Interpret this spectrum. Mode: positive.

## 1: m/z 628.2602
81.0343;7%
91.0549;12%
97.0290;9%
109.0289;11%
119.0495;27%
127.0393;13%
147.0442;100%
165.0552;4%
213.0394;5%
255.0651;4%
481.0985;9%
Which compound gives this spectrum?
Ion C29H42NO14+, likely [M+NH4]+ of C29H38O14; structure open. Collision energy 27.5.
Assigned peaks: m/z 81.0343 C5H5O+ | m/z 91.0549 C7H7+ | m/z 97.0290 C5H5O2+ | m/z 109.0289 C6H5O2+ | m/z 119.0495 C8H7O+ | m/z 127.0393 C6H7O3+ | m/z 147.0442 C9H7O2+ | m/z 165.0552 C9H9O3+ | m/z 213.0394 C9H9O6+ | m/z 255.0651 C15H11O4+

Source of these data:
Source given for the study: Perilla frutescens
MS platform: Q Exactive
Study: Reference metabolome of Perilla frutescens, several tissues, redundant spectra removed
